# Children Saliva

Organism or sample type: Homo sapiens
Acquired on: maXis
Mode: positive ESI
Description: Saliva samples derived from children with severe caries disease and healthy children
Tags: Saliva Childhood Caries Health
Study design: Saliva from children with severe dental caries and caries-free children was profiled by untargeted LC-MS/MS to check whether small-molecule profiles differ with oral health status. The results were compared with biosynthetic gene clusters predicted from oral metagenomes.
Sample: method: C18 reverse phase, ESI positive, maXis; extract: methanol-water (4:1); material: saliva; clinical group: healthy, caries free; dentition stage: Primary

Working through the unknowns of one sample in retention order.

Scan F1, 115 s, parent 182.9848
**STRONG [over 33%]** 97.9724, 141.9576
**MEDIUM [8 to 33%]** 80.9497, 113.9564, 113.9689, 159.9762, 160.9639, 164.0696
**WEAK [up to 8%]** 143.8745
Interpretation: Reads as inorganic or metal-containing ion. This scan alone may not settle the call.

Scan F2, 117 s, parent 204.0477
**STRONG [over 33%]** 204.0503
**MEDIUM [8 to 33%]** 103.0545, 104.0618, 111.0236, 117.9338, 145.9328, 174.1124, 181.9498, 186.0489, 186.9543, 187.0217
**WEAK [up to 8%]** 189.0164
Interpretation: Precursor loses NH3 to 187.0217. Ion formula probably C8H11FNO2S+. This scan alone may not settle the call.

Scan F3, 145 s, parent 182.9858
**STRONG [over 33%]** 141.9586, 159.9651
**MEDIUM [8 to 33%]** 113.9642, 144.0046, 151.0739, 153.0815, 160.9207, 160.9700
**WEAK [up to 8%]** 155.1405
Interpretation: Reads as inorganic or metal-containing ion.

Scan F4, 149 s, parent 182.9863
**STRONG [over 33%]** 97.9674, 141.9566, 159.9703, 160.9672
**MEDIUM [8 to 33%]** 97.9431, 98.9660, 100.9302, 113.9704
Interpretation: Reads as inorganic or metal-containing ion.

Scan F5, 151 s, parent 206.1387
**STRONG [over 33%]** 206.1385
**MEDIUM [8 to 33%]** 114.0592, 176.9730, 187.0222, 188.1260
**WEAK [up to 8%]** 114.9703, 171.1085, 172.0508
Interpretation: Ion formula probably C9H20NO4+.

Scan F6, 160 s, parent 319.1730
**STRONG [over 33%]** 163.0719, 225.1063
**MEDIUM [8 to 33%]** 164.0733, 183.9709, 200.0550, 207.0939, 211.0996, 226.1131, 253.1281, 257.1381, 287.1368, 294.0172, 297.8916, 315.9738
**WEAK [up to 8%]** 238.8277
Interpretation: Peaks explained: 226.1131 C5H16N5O5+, 200.0550 C8H10NO5+. Ion formula probably C11H23N6O5+.
Chance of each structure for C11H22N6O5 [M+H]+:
COCN(CO)c1nc(NCO)nc(N(COC)COC)n1 12%
CCN(CO)c1nc(N(CO)CO)nc(N(CO)COC)n1 4%
COCNc1nc(N(CO)COC)nc(N(CO)COC)n1 4%
other 80%

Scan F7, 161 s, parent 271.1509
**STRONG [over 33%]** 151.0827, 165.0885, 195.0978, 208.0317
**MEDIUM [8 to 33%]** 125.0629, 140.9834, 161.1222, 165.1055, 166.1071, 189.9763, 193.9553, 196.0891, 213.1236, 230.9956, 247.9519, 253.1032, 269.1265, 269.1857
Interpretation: Ion formula probably C10H19N6O3+. This ion alone may not settle the call. Much of the strong signal is not assigned to this ion.

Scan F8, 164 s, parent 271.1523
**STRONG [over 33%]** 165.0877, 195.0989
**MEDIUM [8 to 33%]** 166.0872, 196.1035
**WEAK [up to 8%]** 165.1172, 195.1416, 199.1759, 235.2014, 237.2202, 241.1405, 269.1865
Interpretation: Ion formula probably C10H19N6O3+. This ion alone may not settle the call.
